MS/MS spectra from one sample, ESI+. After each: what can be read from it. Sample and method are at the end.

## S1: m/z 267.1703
STRONG [>30%] at m/z 72.0811 [C4H10N+ (piece *CCCCN)], 137.0598 [C8H9O2+ (piece *Cc1ccc(O)c(OC)c1)], 250.1438 [C14H20NO3+ loss of NH3], 267.1700 [precursor].
MEDIUM [10-30%] at m/z 179.0704 [C10H11O3+ (piece *C(=O)CCc1ccc(O)c(OC)c1)].
WEAK [<10%] at m/z 74.0603 [C3H8NO+ loss of C11H15NO2], 84.0444, 89.1074, 114.0915, 121.0649 [C8H9O+ loss of C6H14N2O2], 171.9222, 185.9014, 203.9118, 205.9275, 215.9120, 233.9220, 243.9429, 261.9537.
Likely COc1cc(CCC(=O)NCCCCN)ccc1O (C14H22N2O3, [M+H]+). Class: Phenols. Eluted at 441 s.
Possible structures for C14H22N2O3 [M+H]+ (probability): COc1cc(CCC(=O)NCCCCN)ccc1O, p=76%; none of these, p=24%

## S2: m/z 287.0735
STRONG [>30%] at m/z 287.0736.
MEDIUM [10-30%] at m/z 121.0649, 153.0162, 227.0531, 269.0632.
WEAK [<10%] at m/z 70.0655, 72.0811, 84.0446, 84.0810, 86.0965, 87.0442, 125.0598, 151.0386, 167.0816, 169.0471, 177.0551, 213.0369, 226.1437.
Neutral losses: H2O to 269.0632, C2H4O2 to 227.0531. Formula candidates: C8H11N6O6+ 0.67. Top candidate: [M+H]+ of C8H10N6O6. If C8H11N6O6+: fragments: 269.0632 C8H9N6O5+, 227.0531 C6H7N6O4+, 87.0442 C4H7O2+, 84.0810 C5H10N+, 84.0446 C4H6NO+, 70.0655 C4H8N+. Eluted at 450 s.

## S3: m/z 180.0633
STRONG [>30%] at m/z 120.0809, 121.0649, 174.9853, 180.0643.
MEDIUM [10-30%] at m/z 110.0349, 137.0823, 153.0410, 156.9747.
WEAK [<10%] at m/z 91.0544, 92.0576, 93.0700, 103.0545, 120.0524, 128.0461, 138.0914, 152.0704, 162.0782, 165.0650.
Ion formula C7H11NNaO3+; adduct and structure open. Another ion of the same compound would help confirm this. Eluted at 452 s.

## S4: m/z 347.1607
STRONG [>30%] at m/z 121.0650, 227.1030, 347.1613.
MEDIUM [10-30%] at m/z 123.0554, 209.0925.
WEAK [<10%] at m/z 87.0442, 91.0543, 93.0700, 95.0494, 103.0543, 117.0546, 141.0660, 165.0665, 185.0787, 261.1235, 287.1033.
Low-mass fragments fit 141.0660 C6H9N2O2+, 123.0554 C6H7N2O+, 121.0650 C8H9O+, 103.0543 C8H7+, 93.0700 C7H9+, 91.0543 C7H7+, 87.0442 C4H7O2+. Formula candidates: C18H23N2O5+ 0.42. Eluted at 454 s.

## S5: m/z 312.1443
STRONG [>30%] at m/z 121.0649 [C8H9O+ loss of C7H13NO5], 180.0882.
MEDIUM [10-30%] at m/z 150.0916 [C9H12NO+ loss of C6H10O5], 312.1440 [precursor].
WEAK [<10%] at m/z 84.0810 [C5H10N+], 91.0543, 93.0700 [C7H9+], 103.0543, 167.0707, 294.1702.
Tentative composition C15H22NO6+. Eluted at 455 s.

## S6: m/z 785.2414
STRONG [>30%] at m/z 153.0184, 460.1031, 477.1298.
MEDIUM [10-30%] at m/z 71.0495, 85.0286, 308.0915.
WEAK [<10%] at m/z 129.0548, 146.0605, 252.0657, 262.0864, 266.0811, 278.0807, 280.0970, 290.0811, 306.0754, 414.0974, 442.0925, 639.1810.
Low-mass fragments fit 85.0286 C4H5O2+, 71.0495 C4H7O+. Eluted at 458 s.

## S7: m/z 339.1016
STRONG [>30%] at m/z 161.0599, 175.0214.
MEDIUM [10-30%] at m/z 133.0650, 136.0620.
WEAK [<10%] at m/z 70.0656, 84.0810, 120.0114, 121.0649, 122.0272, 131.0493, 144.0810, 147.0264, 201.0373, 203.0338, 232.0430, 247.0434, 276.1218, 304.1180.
Low-mass fragments fit 136.0620 C5H6N5+, 121.0649 C8H9O+. Formula candidates: C15H19N2O5S+ 0.18. Eluted at 459 s.

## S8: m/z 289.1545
STRONG [>30%] at m/z 121.0649 [C8H9O+ loss of C8H12N2O2], 169.0974 [C8H13N2O2+ loss of C8H8O], 289.1547 [precursor].
MEDIUM [10-30%] at m/z 81.0701 [C6H9+], 84.0809 [C5H10N+], 102.0914 [C5H12NO+ loss of C11H9NO2], 123.1168 [C9H15+ loss of C7H6N2O3], 131.0493 [C9H7O+ loss of C7H14N2O2], 143.0945, 145.0497, 202.1078, 271.1076.
WEAK [<10%] at m/z 72.0812 [C4H10N+], 86.0965 [C5H12N+], 87.0441 [C4H7O2+], 199.0867 [C12H11N2O+ loss of C4H10O2], 212.1072 [C14H14NO+ loss of C2H7NO2], 272.1283 [C16H18NO3+ loss of NH3].
C16H21N2O3+; most likely C16H20N2O3 as [M+H]+. No structure assigned. Eluted at 461 s.

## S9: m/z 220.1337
STRONG [>30%] at m/z 87.0442 [C4H7O2+ loss of C9H11N], 134.0965 [C9H12N+ loss of C4H6O2], 220.1339 [precursor].
MEDIUM [10-30%] at m/z 117.0699 [C9H9+ loss of C4H9NO2], 136.0622, 191.9717, 192.0657.
WEAK [<10%] at m/z 71.9296, 72.9374, 84.0446 [C4H6NO+ loss of C9H12O], 90.9478, 121.0653 [C8H9O+ loss of C5H9NO], 125.9611, 145.9665, 146.0815, 149.9613, 163.9771, 174.0776.
Tentative composition C13H18NO2+. This spectrum alone may not be enough to confirm it. Eluted at 465 s.

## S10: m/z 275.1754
STRONG [>30%] at m/z 121.0649 [C8H9O+ loss of C8H14N2O], 155.1180 [C8H15N2O+ loss of C8H8O], 213.2046, 275.1748 [precursor].
MEDIUM [10-30%] at m/z 74.0603 [C3H8NO+], 137.1073 [C8H13N2+ loss of C8H10O2].
WEAK [<10%] at m/z 72.0811 [C4H10N+], 81.0701 [C6H9+ loss of C10H14N2O2], 84.0809 [C5H10N+ loss of C11H13NO2], 91.0544 [C7H7+ loss of C9H16N2O2], 93.0701 [C7H9+ loss of C9H14N2O2], 116.1070 [C6H14NO+ loss of C10H9NO], 155.0822 [C7H11N2O2+ loss of C9H12], 185.0800, 203.0899, 229.1342 [C14H17N2O+ loss of C2H6O], 231.0844, 257.1932.
Tentative composition C16H23N2O2+. Eluted at 468 s.

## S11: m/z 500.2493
STRONG [>30%] at m/z 234.1855 [C15H24NO+], 456.2598 [C23H38NO8+ loss of CO2], 500.2514 [precursor].
MEDIUM [10-30%] at m/z 70.0655 [C4H8N+], 86.0965 [C5H12N+], 107.0856 [C8H11+], 121.0646 [C8H9O+], 121.1011 [C9H13+], 148.1122 [C10H14N+], 149.1325 [C11H17+], 152.1073 [C9H14NO+], 180.1385 [C11H18NO+], 192.1386 [C12H18NO+], 194.1542 [C12H20NO+], 252.1961 [C15H26NO2+], 326.1386, 454.1860.
WEAK [<10%] at m/z 84.0810 [C5H10N+].
Tentative composition C24H38NO10+. Eluted at 468 s.

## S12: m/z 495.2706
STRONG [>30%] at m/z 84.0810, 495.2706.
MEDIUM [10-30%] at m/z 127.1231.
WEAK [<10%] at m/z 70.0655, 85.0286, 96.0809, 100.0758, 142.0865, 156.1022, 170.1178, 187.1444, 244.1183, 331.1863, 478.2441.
Formula candidates: C25H39N2O8+ 0.73. If C25H39N2O8+: peaks explained: 331.1863 C15H27N2O6+, 187.1444 C9H19N2O2+, 170.1178 C9H16NO2+, 127.1231 C7H15N2+, 84.0810 C5H10N+, 70.0655 C4H8N+. Eluted at 471 s.

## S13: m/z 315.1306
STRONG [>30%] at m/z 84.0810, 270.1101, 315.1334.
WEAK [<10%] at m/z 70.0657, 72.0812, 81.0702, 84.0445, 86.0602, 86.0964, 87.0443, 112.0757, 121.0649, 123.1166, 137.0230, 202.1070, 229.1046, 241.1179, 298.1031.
Neutral losses: CH3NO to 270.1101. Low-mass fragments fit 123.1166 C9H15+, 121.0649 C8H9O+, 87.0443 C4H7O2+, 86.0964 C5H12N+, 86.0602 C4H8NO+, 84.0810 C5H10N+, 81.0702 C6H9+, 72.0812 C4H10N+, 70.0657 C4H8N+. Eluted at 472 s.

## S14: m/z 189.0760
STRONG [>30%] at m/z 83.0493 [C5H7O+ loss of C3H6O4], 87.0806 [C5H11O+ loss of C3H2O4], 111.0442 [C6H7O2+ loss of C2H6O3], 115.0755 [C6H11O2+ loss of C2H2O3], 165.0216.
MEDIUM [10-30%] at m/z 87.0079 [C3H3O3+ loss of C5H10O2], 95.0492 [C6H7O+ loss of C2H6O4], 97.0650 [C6H9O+ loss of C2H4O4], 129.0549 [C6H9O3+ loss of C2H4O2], 129.0698, 143.0706 [C7H11O3+ loss of CH2O2], 148.0520, 161.0600, 161.0964, 171.0654 [C8H11O4+ loss of H2O].
WEAK [<10%] at m/z 112.0519, 157.0638, 174.0676.
C8H13O5+; most likely C8H12O5 as [M+H]+. No structure assigned. Eluted at 473 s.

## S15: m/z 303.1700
STRONG [>30%] at m/z 121.0649 [C8H9O+ loss of C9H14N2O2], 303.1698 [precursor].
MEDIUM [10-30%] at m/z 137.0235 [C7H5O3+ loss of C10H18N2], 153.0184, 165.0661 [C8H9N2O2+ loss of C9H14O], 183.0767 [C8H11N2O3+ loss of C9H12], 183.1130 [C9H15N2O2+ loss of C8H8O], 229.0497, 257.0447.
WEAK [<10%] at m/z 91.0543 [C7H7+], 93.0700 [C7H9+], 97.0761 [C5H9N2+], 103.0543 [C8H7+], 165.0185, 165.1024 [C9H13N2O+ loss of C8H10O2], 201.0547 [C12H9O3+ loss of C5H14N2], 285.0390, 285.1235.
Tentative composition C17H23N2O3+. Eluted at 473 s.

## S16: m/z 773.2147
STRONG [>30%] at m/z 303.0493 [C15H11O7+].
MEDIUM [10-30%] at m/z 85.0285 [C4H5O2+], 465.1028 [C21H21O12+].
WEAK [<10%] at m/z 71.0494 [C4H7O+], 129.0546.
C33H41O21+; most likely C33H40O21 as [M+H]+. No structure assigned. Class: Flavonoids. Eluted at 473 s.
Possible structures for C33H40O21 [M+H]+ (probability): CC1OC(OC2C(Oc3c(-c4ccc(O)c(O)c4)oc4cc(OC5OC(CO)C(O)C(O)C5O)cc(O)c4c3=O)OC(CO)C(O)C2O)C(O)C(O)C1O, p=8%; CC1OC(OCC2OC(Oc3c(-c4ccc(O)cc4)oc4cc(O)c(OC5OC(CO)C(O)C(O)C5O)c(O)c4c3=O)C(O)C(O)C2O)C(O)C(O)C1O, p=4%; CC1OC(OCC2OC(Oc3cc(O)c4c(=O)c(OC5OC(CO)C(O)C(O)C5O)c(-c5ccc(O)c(O)c5)oc4c3)C(O)C(O)C2O)C(O)C(O)C1O, p=3%; none of these, p=85%

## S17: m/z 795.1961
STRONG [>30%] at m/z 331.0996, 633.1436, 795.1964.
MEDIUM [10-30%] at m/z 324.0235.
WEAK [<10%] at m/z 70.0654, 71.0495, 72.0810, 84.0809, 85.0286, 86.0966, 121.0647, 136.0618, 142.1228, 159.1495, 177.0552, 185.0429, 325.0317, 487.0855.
Neutral losses: C6H10O5 to 633.1436. Low-mass fragments fit 159.1495 C8H19N2O+, 142.1228 C8H16NO+, 86.0966 C5H12N+, 85.0286 C4H5O2+, 84.0809 C5H10N+, 72.0810 C4H10N+, 70.0654 C4H8N+. Eluted at 476 s.

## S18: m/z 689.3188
STRONG [>30%] at m/z 661.3239 [C36H45N4O8+ loss of CO], 689.3190 [precursor].
MEDIUM [10-30%] at m/z 84.0809 [C5H10N+], 112.1121 [C7H14N+], 222.1127 [C12H16NO3+].
WEAK [<10%] at m/z 70.0654 [C4H8N+], 72.0810 [C4H10N+], 99.0679, 100.0757 [C5H10NO+], 110.0965 [C7H12N+], 123.0440 [C7H7O2+], 129.1389 [C7H17N2+], 165.0549 [C9H9O3+], 255.0653 [C15H11O4+], 293.1856 [C16H25N2O3+], 369.1447 [C20H21N2O5+], 590.2501 [C32H36N3O8+ loss of C5H9NO], 644.2964 [C36H42N3O8+ loss of CH3NO].
Tentative composition C37H45N4O9+. Eluted at 479 s.

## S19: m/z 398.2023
STRONG [>30%] at m/z 73.0287 [C3H5O2+], 85.0285 [C4H5O2+], 97.0285 [C5H5O2+], 127.0390 [C6H7O3+], 145.0496 [C6H9O4+], 287.0548, 361.0235.
MEDIUM [10-30%] at m/z 71.0495 [C4H7O+], 83.0493 [C5H7O+], 115.0392 [C5H7O3+], 121.0649 [C8H9O+], 133.0497 [C5H9O4+], 184.0736 [C9H12O4+•], 253.0369, 266.0880 [C9H16NO8+ loss of C7H16O2], 317.0599, 326.0655, 379.0331.
Tentative composition C16H32NO10+. Eluted at 481 s.
Possible structures for C16H28O10 [M+NH4]+ (probability): C=CCCCOC1OCC(O)C(OC2OC(CO)C(O)C(O)C2O)C1O, p=5%; CCC=CCOC1OC(COC2OCC(O)C(O)C2O)C(O)C(O)C1O, p=4%; C=C(C)CCOC1OC(COC2OCC(O)C(O)C2O)C(O)C(O)C1O, p=4%; Pentose-Hexose + C5H9, CC(C)=CCOC1OC(COC2OCC(O)C(O)C2O)C(O)C(O)C1O, p=3%; none of these, p=84%

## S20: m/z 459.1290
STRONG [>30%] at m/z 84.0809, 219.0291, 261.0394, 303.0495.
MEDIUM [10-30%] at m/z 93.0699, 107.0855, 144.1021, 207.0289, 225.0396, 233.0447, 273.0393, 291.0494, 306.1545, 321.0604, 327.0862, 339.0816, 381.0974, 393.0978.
Neutral losses: C5H8O4 to 327.0862. Low-mass fragments fit 144.1021 C7H14NO2+, 107.0855 C8H11+, 93.0699 C7H9+, 84.0809 C5H10N+. Formula candidates: C15H29N2O10P2+ 0.12. Eluted at 482 s.

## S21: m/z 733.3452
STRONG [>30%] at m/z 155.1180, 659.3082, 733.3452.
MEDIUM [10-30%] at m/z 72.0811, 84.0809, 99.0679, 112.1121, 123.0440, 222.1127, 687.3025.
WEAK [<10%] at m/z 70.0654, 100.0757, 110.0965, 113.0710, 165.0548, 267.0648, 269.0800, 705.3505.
Neutral losses: C2H6O to 687.3025. Low-mass fragments fit 155.1180 C8H15N2O+, 123.0440 C7H7O2+, 113.0710 C5H9N2O+, 112.1121 C7H14N+, 110.0965 C7H12N+, 100.0757 C5H10NO+, 84.0809 C5H10N+, 72.0811 C4H10N+, 70.0654 C4H8N+. Eluted at 483 s.

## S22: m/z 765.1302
STRONG [>30%] at m/z 603.0773 [C30H19O14+ loss of C6H10O5].
MEDIUM [10-30%] at m/z 137.0235 [C7H5O3+], 153.0183 [C7H5O4+].
WEAK [<10%] at m/z 70.0654, 81.0337, 84.0810, 85.0285 [C4H5O2+], 97.0285 [C5H5O2+], 110.0963, 163.0391 [C9H7O3+], 222.1125, 273.0393, 295.0599, 297.0390, 303.0488 [C15H11O7+], 315.0483, 421.0564, 547.0872 [C28H19O12+].
C36H29O19+; most likely C36H28O19 as [M+H]+. No structure assigned. Eluted at 487 s.

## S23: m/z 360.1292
STRONG [>30%] at m/z 163.0391 [C9H7O3+ loss of C6H15NO6], 181.0496 [C9H9O4+ loss of C6H13NO5].
MEDIUM [10-30%] at m/z 85.0285 [C4H5O2+].
WEAK [<10%] at m/z 70.0654, 84.0810, 86.0965, 87.0441, 88.0758, 97.0286, 121.0648 [C8H9O+], 135.0441 [C8H7O2+], 136.0618, 145.0285 [C9H5O2+], 145.0491, 168.0659, 342.1173, 342.1567, 360.1328 [precursor].
[M+NH4]+ of C15H18O9; probably Glucocaffeic acid, O=C(O)C=Cc1ccc(OC2OC(CO)C(O)C(O)C2O)c(O)c1 or a near isomer. Eluted at 488 s.
Possible structures for C15H18O9 [M+NH4]+ (probability): Glucocaffeic acid, O=C(O)C=Cc1ccc(OC2OC(CO)C(O)C(O)C2O)c(O)c1, p=22%; Caffeic acid 3-glucoside, O=C(O)C=Cc1ccc(O)c(OC2OC(CO)C(O)C(O)C2O)c1, p=21%; Caffeic acid hexoside, O=C(C=Cc1ccc(O)c(O)c1)OC1OC(CO)C(O)C(O)C1O, p=11%; none of these, p=46%

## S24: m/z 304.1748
STRONG [>30%] at m/z 112.0757 [C6H10NO+ loss of C8H16O5], 130.0863 [C6H12NO2+ loss of C8H14O4], 190.1074 [C8H16NO4+ loss of C6H10O2], 304.1751 [precursor].
MEDIUM [10-30%] at m/z 87.0442 [C4H7O2+], 286.2374.
WEAK [<10%] at m/z 81.0701 [C6H9+], 84.0809, 93.0699, 95.0855 [C7H11+], 104.0706, 109.1012, 121.0650, 154.0862 [C8H12NO2+ loss of C6H14O4], 224.2375, 226.2170, 250.2169, 268.2269.
Tentative composition C14H26NO6+. Eluted at 489 s.

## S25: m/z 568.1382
STRONG [>30%] at m/z 177.0330, 231.0435.
MEDIUM [10-30%] at m/z 85.0397 [C3H5N2O+], 130.0500 [C5H8NO3+], 131.0452 [C4H7N2O3+], 136.0394 [C7H6NO2+], 140.0165 [C6H6NOS+], 142.0322 [C6H8NOS+], 170.0271 [C7H8NO2S+], 185.0380, 235.0207, 243.0440, 245.0589, 421.0849.
WEAK [<10%] at m/z 92.0165 [C2H6NOS+], 306.0750, 475.0952 [C17H23N4O8S2+ loss of C2H7NO3], 550.1273 [C19H28N5O10S2+ loss of H2O].
Tentative composition C19H30N5O11S2+. Another ion of the same compound would help confirm this. Eluted at 490 s.

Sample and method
Organism or sample type: Solanum lycopersicum
MS platform: Q Exactive
Study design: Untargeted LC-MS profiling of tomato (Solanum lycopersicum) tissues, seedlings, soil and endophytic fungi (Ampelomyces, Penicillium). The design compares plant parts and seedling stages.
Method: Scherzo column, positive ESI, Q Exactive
Extract: methanol-water (1:1)
Material: Leaves
Data set: Tomato Endophyte Positive Mode
Accession: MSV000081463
